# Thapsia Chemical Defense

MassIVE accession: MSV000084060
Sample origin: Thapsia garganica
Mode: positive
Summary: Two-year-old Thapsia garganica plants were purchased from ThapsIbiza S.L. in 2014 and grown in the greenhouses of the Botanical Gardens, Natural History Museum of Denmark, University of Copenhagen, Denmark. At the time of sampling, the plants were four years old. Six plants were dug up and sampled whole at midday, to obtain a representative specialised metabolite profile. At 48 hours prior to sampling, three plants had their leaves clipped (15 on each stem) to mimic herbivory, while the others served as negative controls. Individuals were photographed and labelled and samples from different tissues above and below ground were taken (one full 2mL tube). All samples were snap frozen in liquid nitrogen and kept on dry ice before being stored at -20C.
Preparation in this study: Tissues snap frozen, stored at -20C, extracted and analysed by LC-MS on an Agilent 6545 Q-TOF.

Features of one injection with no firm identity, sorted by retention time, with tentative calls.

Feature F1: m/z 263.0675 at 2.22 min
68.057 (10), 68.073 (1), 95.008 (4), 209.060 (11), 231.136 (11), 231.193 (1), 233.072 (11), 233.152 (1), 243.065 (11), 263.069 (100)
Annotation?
Tentative composition C15H12NaO3+. A better scan would help confirm this.

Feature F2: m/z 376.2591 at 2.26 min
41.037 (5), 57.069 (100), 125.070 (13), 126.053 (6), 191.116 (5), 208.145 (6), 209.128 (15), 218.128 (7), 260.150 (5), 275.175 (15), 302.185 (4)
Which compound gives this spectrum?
[M+H]+ of C21H33N3O3, probably CC(C)(C)C(=O)Nc1cc(NC(=O)C(C)(C)C)cc(NC(=O)C(C)(C)C)c1. Estimated probability 0.73.
Chance of each structure for C21H33N3O3 [M+H]+: 0.73 CC(C)(C)C(=O)Nc1cc(NC(=O)C(C)(C)C)cc(NC(=O)C(C)(C)C)c1; 0.27 other
Fragment ions: 41.037 = C3H5+; 57.069 = C4H9+ from *C(C)(C)C; 125.070 = C6H9N2O+; 191.116 = C11H15N2O+; 208.145 = C11H18N3O+; 209.128 = C11H17N2O2+; 218.128 = C12H16N3O+; 275.175 = C16H23N2O2+ from *c1cc(NC(=O)C(C)(C)C)cc(NC(=O)C(C)(C)C)c1; 302.185 = C17H24N3O2+ (C4H10O lost)

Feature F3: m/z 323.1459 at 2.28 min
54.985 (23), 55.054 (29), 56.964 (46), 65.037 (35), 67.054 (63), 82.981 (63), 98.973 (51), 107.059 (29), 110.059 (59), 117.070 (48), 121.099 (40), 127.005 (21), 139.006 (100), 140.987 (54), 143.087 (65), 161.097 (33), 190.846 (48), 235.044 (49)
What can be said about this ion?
Tentative composition C15H24NaO6+. A better scan would help confirm this. Much of the strong signal is not assigned to this ion.

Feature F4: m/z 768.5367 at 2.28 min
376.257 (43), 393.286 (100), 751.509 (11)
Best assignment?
[2M+NH4]+ of C21H33N3O3; best candidate, uncertain: CC(C)(C)C(=O)Nc1cc(NC(=O)C(C)(C)C)cc(NC(=O)C(C)(C)C)c1. Another ion of the same compound would help confirm this. Estimated probability 0.65.
Fragment ions: 376.257 = C21H34N3O3+; 751.509 = C42H67N6O6+ (NH3 lost)

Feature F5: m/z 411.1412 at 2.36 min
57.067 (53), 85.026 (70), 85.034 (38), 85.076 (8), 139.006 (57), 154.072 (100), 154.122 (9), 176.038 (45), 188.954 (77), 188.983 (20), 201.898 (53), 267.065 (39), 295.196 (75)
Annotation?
Tentative composition C21H24NaO7+. A better scan would help confirm this. Much of the strong signal is not assigned to this ion.

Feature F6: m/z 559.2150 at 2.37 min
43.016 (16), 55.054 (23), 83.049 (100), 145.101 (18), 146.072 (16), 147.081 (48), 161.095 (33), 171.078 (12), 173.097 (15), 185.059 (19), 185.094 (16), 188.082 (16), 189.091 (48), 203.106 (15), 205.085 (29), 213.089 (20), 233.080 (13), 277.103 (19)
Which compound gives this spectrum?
Ion C27H36NaO11+, likely [M+Na]+ of C27H36O11; structure open. Estimated probability 0.73.
Fragment ions: 55.054 = C4H7+; 83.049 = C5H7O+; 145.101 = C11H13+; 146.072 = C10H10O+•; 147.081 = C10H11O+; 161.095 = C11H13O+; 171.078 = C10H12NaO+; 185.059 = C12H9O2+; 188.082 = C12H12O2+•; 189.091 = C12H13O2+; 203.106 = C13H15O2+; 205.085 = C12H13O3+; 233.080 = C13H13O4+; 277.103 = C13H18NaO5+

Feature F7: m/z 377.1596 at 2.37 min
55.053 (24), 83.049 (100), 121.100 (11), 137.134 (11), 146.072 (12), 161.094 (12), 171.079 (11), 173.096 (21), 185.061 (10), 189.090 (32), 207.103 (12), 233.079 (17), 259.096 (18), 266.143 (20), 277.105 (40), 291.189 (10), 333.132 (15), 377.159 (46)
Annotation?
Ion C20H25O7+, likely [M+H]+ of C20H24O7; structure open. Estimated probability 0.80.
Fragment ions: 55.053 = C4H7+; 83.049 = C5H7O+; 121.100 = C9H13+; 146.072 = C10H10O+•; 171.079 = C12H11O+; 173.096 = C12H13O+; 185.061 = C12H9O2+; 189.090 = C12H13O2+; 233.079 = C13H13O4+; 259.096 = C15H15O4+; 277.105 = C15H17O5+; 333.132 = C18H21O6+ (C2H4O lost); 377.159 = C20H25O7+ (precursor)

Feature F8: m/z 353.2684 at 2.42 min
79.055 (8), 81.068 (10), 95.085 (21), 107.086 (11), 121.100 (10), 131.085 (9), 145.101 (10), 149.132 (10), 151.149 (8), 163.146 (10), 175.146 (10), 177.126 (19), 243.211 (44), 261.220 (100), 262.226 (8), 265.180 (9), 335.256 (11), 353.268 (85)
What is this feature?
Probably MG 18:3, C21H36O4, as [M+H]+. Estimated probability 0.82.
Fragment ions: 81.068 = C6H9+; 95.085 = C7H11+; 107.086 = C8H11+; 131.085 = C10H11+; 145.101 = C11H13+; 149.132 = C11H17+; 175.146 = C13H19+; 177.126 = C12H17O+; 243.211 = C18H27+; 261.220 = C18H29O+ (C3H8O3 lost); 265.180 = C16H25O3+ (C5H12O lost); 335.256 = C21H35O3+ (H2O lost); 353.268 = C21H37O4+ (precursor)

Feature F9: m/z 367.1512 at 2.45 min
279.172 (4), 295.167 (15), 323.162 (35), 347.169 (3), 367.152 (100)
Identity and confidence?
Tentative composition C20H24NaO5+. Estimated probability 0.53.
Fragment ions: 323.162 = C19H24NaO3+ (CO2 lost); 367.152 = C20H24NaO5+ (precursor)

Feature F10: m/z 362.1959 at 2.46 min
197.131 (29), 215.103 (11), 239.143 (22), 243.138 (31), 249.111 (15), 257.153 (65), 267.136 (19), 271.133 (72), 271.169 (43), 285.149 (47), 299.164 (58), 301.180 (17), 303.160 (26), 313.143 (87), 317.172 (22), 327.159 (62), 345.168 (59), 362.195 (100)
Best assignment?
Probably not a sample metabolite as such: calcium adduct ion, CaC16H34O6+. Estimated probability 0.81.

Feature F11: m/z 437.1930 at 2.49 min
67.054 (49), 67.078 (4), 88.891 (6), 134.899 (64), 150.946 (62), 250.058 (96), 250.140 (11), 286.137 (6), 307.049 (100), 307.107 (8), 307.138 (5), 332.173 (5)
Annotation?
Tentative composition C24H30NaO6+. A better scan would help confirm this. Much of the strong signal is not assigned to this ion.

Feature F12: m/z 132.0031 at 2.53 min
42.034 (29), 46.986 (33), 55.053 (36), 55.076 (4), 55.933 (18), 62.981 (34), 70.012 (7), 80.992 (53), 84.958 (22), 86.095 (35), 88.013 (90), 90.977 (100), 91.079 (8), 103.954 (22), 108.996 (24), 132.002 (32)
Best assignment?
Probably not a sample metabolite as such: salt cluster ion, C3H4NO2Na2+. A better scan would help confirm this. Estimated probability 0.95.

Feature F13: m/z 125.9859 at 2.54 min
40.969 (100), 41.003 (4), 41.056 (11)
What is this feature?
Reads as inorganic or metal-containing ion. A better scan would help confirm this. Estimated probability 0.75.

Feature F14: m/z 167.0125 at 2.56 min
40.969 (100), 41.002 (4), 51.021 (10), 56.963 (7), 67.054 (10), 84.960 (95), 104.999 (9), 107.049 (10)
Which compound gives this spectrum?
Reads as inorganic or metal-containing ion. Estimated probability 0.80.

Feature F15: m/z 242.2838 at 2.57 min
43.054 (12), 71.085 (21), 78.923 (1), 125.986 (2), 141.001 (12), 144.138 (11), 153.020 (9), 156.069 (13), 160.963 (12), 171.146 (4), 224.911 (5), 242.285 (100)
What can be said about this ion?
Ion formula C16H36N+; adduct and structure open.

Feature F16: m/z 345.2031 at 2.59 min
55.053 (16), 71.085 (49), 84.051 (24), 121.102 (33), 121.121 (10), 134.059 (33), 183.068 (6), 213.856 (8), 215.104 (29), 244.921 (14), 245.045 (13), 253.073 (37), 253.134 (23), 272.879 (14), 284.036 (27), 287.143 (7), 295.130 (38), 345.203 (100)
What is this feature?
Tentative composition C19H30NaO4+. Another ion of the same compound would help confirm this.

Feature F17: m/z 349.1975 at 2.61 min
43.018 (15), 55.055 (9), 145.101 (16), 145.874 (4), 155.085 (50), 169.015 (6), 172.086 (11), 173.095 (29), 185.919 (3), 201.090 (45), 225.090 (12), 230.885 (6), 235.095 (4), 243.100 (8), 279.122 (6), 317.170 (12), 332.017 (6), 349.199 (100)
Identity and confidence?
Precursor loses CH4O to 317.170. By mass alone: 155.085 C12H11+, 145.101 C11H13+, 55.055 C4H7+, 43.018 C2H3O+. Formula: undetermined. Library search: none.

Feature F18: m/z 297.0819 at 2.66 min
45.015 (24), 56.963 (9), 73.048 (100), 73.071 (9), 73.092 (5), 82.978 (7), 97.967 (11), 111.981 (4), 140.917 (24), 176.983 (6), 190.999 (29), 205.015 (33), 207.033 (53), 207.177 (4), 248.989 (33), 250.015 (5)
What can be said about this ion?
Reads as siloxane background ion. Estimated probability 0.95.

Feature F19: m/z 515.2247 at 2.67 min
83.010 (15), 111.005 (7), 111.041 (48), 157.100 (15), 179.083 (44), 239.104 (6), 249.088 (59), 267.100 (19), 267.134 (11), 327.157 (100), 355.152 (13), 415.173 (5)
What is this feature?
Ion C26H36NaO9+, likely [M+Na]+ of C26H36O9; structure open. Another ion of the same compound would help confirm this. Estimated probability 0.74.
Fragment ions: 83.010 = C2H4NaO2+; 111.005 = C3H4NaO3+; 111.041 = C4H8NaO2+; 157.100 = C12H13+; 239.104 = C14H16NaO2+; 267.134 = C16H20NaO2+

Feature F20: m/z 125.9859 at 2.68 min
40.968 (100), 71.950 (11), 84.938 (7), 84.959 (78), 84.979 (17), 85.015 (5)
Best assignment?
Reads as inorganic or metal-containing ion. Estimated probability 0.80.

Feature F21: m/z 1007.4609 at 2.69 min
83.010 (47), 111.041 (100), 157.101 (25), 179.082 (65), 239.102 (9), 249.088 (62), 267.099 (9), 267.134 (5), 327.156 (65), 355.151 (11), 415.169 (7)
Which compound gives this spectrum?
Tentative composition C52H72NaO18+. A better scan would help confirm this. Estimated probability 0.84.
Fragment ions: 83.010 = C2H4NaO2+; 111.041 = C4H8NaO2+; 157.101 = C12H13+; 249.088 = C15H14NaO2+; 267.134 = C16H20NaO2+

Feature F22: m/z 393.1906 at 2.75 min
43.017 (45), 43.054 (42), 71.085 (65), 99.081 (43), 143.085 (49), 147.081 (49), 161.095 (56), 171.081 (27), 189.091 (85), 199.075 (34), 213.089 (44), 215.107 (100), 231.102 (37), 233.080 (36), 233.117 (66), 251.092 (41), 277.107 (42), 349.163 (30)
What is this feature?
Ion C21H29O7+, likely [M+H]+ of C21H28O7; structure open. Estimated probability 0.74.
Fragment ions: 43.017 = C2H3O+; 43.054 = C3H7+; 71.085 = C5H11+; 99.081 = C6H11O+; 143.085 = C11H11+; 147.081 = C10H11O+; 161.095 = C11H13O+; 171.081 = C12H11O+; 189.091 = C12H13O2+; 199.075 = C13H11O2+; 213.089 = C14H13O2+; 215.107 = C14H15O2+; 231.102 = C14H15O3+; 233.080 = C13H13O4+; 233.117 = C14H17O3+; 251.092 = C13H15O5+; 277.107 = C15H17O5+; 349.163 = C19H25O6+ (C2H4O lost)

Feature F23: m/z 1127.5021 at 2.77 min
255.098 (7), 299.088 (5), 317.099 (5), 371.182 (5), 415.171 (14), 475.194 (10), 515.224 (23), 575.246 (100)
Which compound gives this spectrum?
Tentative composition C56H80NaO22+. Much of the strong signal is not assigned to this ion.

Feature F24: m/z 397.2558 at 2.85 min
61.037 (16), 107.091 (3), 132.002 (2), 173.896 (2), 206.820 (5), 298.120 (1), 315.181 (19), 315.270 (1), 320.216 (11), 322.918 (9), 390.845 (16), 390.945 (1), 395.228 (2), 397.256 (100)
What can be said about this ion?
Tentative composition C22H37O6+. A better scan would help confirm this.

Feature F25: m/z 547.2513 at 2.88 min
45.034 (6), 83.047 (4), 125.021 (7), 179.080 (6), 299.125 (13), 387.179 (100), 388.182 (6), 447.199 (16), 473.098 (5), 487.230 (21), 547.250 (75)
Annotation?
Ion C27H40NaO10+, likely [M+Na]+ of C27H40O10; structure open. Estimated probability 0.83.
Fragment ions: 45.034 = C2H5O+; 83.047 = C3H8NaO+; 125.021 = C4H6NaO3+; 299.125 = C16H20NaO4+; 547.250 = C27H40NaO10+ (precursor)
